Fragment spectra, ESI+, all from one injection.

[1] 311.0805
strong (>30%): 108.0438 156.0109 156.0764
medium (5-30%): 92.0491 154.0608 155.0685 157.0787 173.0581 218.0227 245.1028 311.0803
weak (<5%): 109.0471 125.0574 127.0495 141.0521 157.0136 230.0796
Likely Sulfadimethoxine, COc1cc(NS(=O)(=O)c2ccc(N)cc2)nc(OC)n1 (C12H14N4O4S, [M+H]+). Likely class: Benzene and substituted derivatives. Observed at 4.4 min.
Chance of each structure for C12H14N4O4S [M+H]+: Sulfadimethoxine, COc1cc(NS(=O)(=O)c2ccc(N)cc2)nc(OC)n1 79% | sulphamoprine, COc1cc(OC)nc(NS(=O)(=O)c2ccc(N)cc2)n1 9% | Sulfadoxine, COc1ncnc(NS(=O)(=O)c2ccc(N)cc2)c1OC 5% | something else 7%

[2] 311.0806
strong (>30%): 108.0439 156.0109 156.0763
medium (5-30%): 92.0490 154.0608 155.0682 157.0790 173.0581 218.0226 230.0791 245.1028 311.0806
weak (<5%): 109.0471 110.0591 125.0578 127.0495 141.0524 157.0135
Likely Sulfadimethoxine, COc1cc(NS(=O)(=O)c2ccc(N)cc2)nc(OC)n1 (C12H14N4O4S, [M+H]+). Likely class: Benzene and substituted derivatives. Observed at 4.4 min.
Chance of each structure for C12H14N4O4S [M+H]+: Sulfadimethoxine, COc1cc(NS(=O)(=O)c2ccc(N)cc2)nc(OC)n1 79% | sulphamoprine, COc1cc(OC)nc(NS(=O)(=O)c2ccc(N)cc2)n1 9% | Sulfadoxine, COc1ncnc(NS(=O)(=O)c2ccc(N)cc2)c1OC 5% | something else 7%

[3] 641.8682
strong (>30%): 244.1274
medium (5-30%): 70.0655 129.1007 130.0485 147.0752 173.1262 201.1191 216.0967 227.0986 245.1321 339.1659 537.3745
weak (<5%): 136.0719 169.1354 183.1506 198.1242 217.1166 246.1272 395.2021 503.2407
Fragments with one fitting formula: 147.0752 C5H11N2O3+, 70.0655 C4H8N+. Observed at 3.7 min.

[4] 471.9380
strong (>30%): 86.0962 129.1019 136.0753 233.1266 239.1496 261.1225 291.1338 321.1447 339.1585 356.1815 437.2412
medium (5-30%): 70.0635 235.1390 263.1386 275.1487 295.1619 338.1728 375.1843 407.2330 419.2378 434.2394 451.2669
Fragments with one fitting formula: 136.0753 C8H10NO+, 86.0962 C5H12N+. Observed at 4.0 min.

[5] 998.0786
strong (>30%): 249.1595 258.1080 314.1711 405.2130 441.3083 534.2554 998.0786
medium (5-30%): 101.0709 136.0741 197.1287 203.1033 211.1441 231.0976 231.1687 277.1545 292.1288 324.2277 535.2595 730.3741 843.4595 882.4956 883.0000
Fragments with one fitting formula: 101.0709 C4H9N2O+. Observed at 5.0 min.

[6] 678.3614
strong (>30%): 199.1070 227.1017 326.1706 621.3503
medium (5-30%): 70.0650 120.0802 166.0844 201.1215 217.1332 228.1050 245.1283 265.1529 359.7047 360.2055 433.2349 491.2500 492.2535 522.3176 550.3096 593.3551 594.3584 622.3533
Fragments with one fitting formula: 120.0802 C8H10N+, 70.0650 C4H8N+. Observed at 4.9 min.

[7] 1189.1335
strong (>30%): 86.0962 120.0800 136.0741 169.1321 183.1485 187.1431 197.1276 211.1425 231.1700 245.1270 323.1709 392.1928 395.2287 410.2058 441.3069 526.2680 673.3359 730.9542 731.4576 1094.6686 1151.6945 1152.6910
Fragments with one fitting formula: 120.0800 C8H10N+, 86.0962 C5H12N+. Observed at 5.3 min.

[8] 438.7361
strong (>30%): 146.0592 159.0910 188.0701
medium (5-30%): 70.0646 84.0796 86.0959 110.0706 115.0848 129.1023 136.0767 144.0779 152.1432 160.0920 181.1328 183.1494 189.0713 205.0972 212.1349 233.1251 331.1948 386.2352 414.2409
Fragments with one fitting formula: 159.0910 C10H11N2+, 152.1432 C10H18N+, 110.0706 C5H8N3+, 86.0959 C5H12N+, 70.0646 C4H8N+. Observed at 4.1 min.

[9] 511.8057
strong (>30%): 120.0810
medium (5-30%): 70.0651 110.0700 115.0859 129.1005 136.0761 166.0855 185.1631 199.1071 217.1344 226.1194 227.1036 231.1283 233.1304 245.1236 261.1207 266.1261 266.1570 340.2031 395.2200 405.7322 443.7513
Fragments with one fitting formula: 120.0810 C8H10N+, 115.0859 C5H11N2O+, 70.0651 C4H8N+. Observed at 4.3 min.

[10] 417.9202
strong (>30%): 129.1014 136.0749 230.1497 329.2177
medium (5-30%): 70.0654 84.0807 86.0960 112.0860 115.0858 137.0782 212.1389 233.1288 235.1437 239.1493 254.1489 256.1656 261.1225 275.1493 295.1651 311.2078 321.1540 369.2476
Fragments with one fitting formula: 136.0749 C8H10NO+, 112.0860 C5H10N3+, 86.0960 C5H12N+, 84.0807 C5H10N+, 70.0654 C4H8N+. Observed at 4.0 min.

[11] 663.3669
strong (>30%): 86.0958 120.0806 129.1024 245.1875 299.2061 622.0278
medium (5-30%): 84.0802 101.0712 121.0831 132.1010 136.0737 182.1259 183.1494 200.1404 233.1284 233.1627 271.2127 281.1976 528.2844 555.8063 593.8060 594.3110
Fragments with one fitting formula: 120.0806 C8H10N+, 101.0712 C4H9N2O+, 86.0958 C5H12N+, 84.0802 C5H10N+. Observed at 4.6 min.

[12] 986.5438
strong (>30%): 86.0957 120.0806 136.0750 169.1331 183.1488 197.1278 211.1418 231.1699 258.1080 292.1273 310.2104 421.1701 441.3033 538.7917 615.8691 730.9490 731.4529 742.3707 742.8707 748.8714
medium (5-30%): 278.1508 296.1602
Fragments with one fitting formula: 169.1331 C9H17N2O+, 136.0750 C8H10NO+, 120.0806 C8H10N+, 86.0957 C5H12N+. Observed at 5.4 min.

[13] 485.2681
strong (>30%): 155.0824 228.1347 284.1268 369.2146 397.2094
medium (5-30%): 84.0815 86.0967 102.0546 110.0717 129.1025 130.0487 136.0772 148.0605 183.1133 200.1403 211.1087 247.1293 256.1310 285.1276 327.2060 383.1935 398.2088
Fragments with one fitting formula: 130.0487 C5H8NO3+, 102.0546 C4H8NO2+, 86.0967 C5H12N+. Observed at 4.0 min.

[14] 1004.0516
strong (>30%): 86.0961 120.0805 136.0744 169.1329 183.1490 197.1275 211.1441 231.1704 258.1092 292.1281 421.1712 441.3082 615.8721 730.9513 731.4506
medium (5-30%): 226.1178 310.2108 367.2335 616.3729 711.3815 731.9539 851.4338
Fragments with one fitting formula: 169.1329 C9H17N2O+, 120.0805 C8H10N+, 86.0961 C5H12N+. Observed at 5.1 min.

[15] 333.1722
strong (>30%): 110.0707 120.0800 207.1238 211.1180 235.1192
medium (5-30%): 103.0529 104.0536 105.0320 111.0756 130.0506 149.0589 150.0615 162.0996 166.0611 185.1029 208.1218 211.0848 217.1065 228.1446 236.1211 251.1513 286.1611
Fragments with one fitting formula: 120.0800 C8H10N+, 110.0707 C5H8N3+. Observed at 3.9 min.

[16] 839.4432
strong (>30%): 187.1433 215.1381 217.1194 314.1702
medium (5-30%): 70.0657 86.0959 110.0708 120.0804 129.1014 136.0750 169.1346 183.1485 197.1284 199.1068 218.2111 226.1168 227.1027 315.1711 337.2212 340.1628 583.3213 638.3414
Fragments with one fitting formula: 136.0750 C8H10NO+, 120.0804 C8H10N+, 110.0708 C5H8N3+, 86.0959 C5H12N+. Observed at 4.9 min.

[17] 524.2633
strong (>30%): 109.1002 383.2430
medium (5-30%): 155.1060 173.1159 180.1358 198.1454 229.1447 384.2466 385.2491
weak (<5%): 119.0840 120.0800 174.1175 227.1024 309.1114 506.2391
Ranked ion formulas (unconfirmed): C28H39NNaO7+ 0.11. Mass differences fit C2H8NO4P to 383.2430. Fragments with one fitting formula: 155.1060 C9H15O2+, 109.1002 C8H13+. Observed at 5.0 min.

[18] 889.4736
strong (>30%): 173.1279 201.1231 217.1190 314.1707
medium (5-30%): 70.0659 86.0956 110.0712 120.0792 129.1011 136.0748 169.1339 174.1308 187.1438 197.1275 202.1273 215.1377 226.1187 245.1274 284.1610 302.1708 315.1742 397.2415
Fragments with one fitting formula: 173.1279 C8H17N2O2+, 86.0956 C5H12N+. Observed at 5.0 min.

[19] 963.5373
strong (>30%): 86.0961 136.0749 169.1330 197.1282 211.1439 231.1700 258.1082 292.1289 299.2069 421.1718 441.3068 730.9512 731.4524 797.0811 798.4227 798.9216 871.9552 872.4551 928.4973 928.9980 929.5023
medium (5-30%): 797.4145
Mass differences fit H2O + NH3 to 928.4973. Fragments with one fitting formula: 169.1330 C9H17N2O+, 136.0749 C8H10NO+, 86.0961 C5H12N+. Observed at 5.1 min.

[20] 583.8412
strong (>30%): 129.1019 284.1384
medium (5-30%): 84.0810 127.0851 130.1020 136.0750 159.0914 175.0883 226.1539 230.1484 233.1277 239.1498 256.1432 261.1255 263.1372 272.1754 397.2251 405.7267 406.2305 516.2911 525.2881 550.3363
Fragments with one fitting formula: 159.0914 C10H11N2+, 136.0750 C8H10NO+, 84.0810 C5H10N+. Observed at 4.2 min.

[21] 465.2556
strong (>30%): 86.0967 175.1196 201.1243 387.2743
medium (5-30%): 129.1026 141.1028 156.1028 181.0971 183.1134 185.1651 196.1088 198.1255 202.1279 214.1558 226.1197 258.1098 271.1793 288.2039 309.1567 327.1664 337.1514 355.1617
Fragments with one fitting formula: 86.0967 C5H12N+. Observed at 4.0 min.

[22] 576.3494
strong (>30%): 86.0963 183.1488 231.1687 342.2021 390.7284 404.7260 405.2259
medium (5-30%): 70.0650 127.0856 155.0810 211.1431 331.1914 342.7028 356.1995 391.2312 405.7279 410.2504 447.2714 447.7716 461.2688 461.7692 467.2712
Ion formula probably C28H46N7O6+. This spectrum alone may not be enough to confirm it. Observed at 4.6 min.

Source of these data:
Source given for the study: food metagenome
Mass spectrometer: maXis
This injection: extract: ethanol-water; material: food; method: C18 reverse phase, positive ESI, maXis Impact HD
Project: GFOP - Food - Plate1-26;28
Accession: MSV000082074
